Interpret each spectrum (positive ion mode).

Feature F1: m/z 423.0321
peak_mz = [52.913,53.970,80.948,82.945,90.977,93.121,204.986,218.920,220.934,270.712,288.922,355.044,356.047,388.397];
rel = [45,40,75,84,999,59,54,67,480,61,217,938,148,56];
Reads as inorganic or metal-containing ion. It comes off at 3.4 min.

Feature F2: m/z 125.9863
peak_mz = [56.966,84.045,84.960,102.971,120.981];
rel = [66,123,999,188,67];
Probably not a sample metabolite as such: calcium adduct ion, CaC3H4NO2+. It comes off at 3.4 min.

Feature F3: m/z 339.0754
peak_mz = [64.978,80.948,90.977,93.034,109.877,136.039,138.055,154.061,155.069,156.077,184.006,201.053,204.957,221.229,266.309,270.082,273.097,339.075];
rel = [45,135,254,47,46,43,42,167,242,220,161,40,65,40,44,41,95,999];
C13H15N4O5S+; most likely C13H14N4O5S as [M+H]+. No structure assigned. It comes off at 3.3 min.
Candidates for C13H14N4O5S [M+H]+, with the chance of each: COc1cc(NS(=O)(=O)c2ccc(NC=O)cc2)nc(OC)n1: 48%; COc1cc(OC)nc(NS(=O)(=O)c2ccc(NC=O)cc2)n1 (in silico): 7%; none of these: 45%
Assigned peaks: 339.075 = C13H15N4O5S+ (precursor); 184.006 = C7H6NO3S+; 156.077 = C6H10N3O2+; 155.069 = C6H9N3O2+•; 154.061 = C6H8N3O2+; 138.055 = C7H8NO2+; 136.039 = C7H6NO2+; 93.034 = C6H5O+

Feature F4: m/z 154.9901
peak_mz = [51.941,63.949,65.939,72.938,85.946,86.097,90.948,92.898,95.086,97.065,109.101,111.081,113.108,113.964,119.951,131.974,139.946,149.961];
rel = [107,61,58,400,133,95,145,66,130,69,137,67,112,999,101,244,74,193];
Reads as inorganic or metal-containing ion. It comes off at 3.3 min.

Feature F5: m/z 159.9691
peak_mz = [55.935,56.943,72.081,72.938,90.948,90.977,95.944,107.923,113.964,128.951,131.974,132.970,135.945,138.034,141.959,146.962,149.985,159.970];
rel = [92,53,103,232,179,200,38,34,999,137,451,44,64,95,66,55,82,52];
Reads as inorganic or metal-containing ion. It comes off at 3.3 min.

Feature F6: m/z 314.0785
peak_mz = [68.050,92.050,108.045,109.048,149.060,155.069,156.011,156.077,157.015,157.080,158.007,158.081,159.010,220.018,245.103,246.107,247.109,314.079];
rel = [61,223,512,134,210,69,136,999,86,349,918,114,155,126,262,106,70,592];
Low-mass fragments fit 156.077 C6H10N3O2+, 108.045 C6H6NO+, 92.050 C6H6N+, 68.050 C4H6N+. It comes off at 3.4 min.

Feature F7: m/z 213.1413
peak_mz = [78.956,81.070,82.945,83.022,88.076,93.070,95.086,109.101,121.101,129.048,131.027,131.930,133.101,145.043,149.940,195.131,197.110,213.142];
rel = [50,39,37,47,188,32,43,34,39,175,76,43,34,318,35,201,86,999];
Mass differences fit H2O to 195.131. Low-mass fragments fit 121.101 C9H13+, 109.101 C8H13+, 95.086 C7H11+, 93.070 C7H9+, 81.070 C6H9+. It comes off at 3.2 min.

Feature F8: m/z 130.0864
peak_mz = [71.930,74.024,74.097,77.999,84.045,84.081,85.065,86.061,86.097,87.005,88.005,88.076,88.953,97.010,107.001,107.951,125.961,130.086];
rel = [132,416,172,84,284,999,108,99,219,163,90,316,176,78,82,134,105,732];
C6H12NO2+; most likely C6H11NO2 as [M+H]+. No structure assigned. It comes off at 3.2 min.
Assigned peaks: 130.086 = C6H12NO2+ (precursor); 88.076 = C4H10NO+; 86.097 = C5H12N+; 86.061 = C4H8NO+; 85.065 = C5H9O+; 84.081 = C5H10N+; 84.045 = C4H6NO+; 74.097 = C4H12N+; 74.024 = C2H4NO2+

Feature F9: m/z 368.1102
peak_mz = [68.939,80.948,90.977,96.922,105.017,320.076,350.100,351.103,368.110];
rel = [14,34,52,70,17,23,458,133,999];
C18H19NNaO6+; most likely C18H19NO6 as [M+Na]+. No structure assigned. It comes off at 3.3 min.
Assigned peaks: 368.110 = C18H19NNaO6+ (precursor); 350.100 = C18H17NNaO5+

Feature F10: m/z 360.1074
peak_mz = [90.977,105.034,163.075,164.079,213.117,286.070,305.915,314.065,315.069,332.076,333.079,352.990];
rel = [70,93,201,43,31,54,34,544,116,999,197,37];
Mass differences fit C2H4 to 332.076, C2H6O to 314.065. Formula candidates: C18H18NO7+ (score 0.79, explains 44%). Assuming C18H18NO7+: main product ions: 332.076 C16H14NO7+, 314.065 C16H12NO6+, 163.075 C10H11O2+, 105.034 C7H5O+. It comes off at 3.3 min.

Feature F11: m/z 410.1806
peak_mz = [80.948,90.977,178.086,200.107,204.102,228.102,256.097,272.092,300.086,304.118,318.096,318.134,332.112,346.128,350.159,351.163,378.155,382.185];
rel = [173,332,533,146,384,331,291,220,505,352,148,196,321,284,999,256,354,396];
C20H28NO8+; most likely C20H27NO8 as [M+H]+. No structure assigned. It comes off at 3.4 min.
Assigned peaks: 382.185 = C19H28NO7+; 378.155 = C19H24NO7+; 350.159 = C18H24NO6+; 346.128 = C18H20NO6+; 332.112 = C17H18NO6+; 318.134 = C17H20NO5+; 304.118 = C16H18NO5+; 228.102 = C14H14NO2+; 204.102 = C12H14NO2+; 200.107 = C13H14NO+; 178.086 = C10H12NO2+

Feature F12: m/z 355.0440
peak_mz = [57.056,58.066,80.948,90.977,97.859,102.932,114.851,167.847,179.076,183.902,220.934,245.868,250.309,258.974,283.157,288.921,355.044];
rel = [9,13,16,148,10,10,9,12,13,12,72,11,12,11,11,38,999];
Reads as inorganic or metal-containing ion. It comes off at 3.4 min.

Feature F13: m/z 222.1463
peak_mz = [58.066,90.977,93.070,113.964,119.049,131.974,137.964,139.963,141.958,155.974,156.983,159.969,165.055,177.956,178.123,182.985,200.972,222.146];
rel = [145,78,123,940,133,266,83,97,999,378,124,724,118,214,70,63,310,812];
Composition C11H21NNaO2+; not identified further. Another ion of the same compound would help confirm this. Some main peaks are unassigned, so the spectrum may be mixed. It comes off at 3.4 min.

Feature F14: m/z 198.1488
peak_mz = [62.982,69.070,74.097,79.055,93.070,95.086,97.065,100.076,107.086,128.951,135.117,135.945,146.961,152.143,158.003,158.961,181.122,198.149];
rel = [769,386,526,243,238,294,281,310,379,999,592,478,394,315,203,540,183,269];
Ion formula probably C11H20NO2+. A better scan would help confirm this. It comes off at 3.2 min.
Assigned peaks: 198.149 = C11H20NO2+ (precursor); 181.122 = C11H17O2+; 152.143 = C10H18N+; 135.117 = C10H15+; 107.086 = C8H11+; 100.076 = C5H10NO+; 97.065 = C6H9O+; 95.086 = C7H11+; 93.070 = C7H9+; 79.055 = C6H7+; 74.097 = C4H12N+; 69.070 = C5H9+

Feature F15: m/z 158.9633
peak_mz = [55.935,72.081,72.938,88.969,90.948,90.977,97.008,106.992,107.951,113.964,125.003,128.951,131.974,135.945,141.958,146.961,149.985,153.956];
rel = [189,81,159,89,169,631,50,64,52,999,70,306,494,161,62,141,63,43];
Reads as inorganic or metal-containing ion. It comes off at 3.4 min.

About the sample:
MS platform: Q Exactive
Sample metadata: run type: pooled QC
Dataset: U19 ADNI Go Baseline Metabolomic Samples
Tags: plasma
Repository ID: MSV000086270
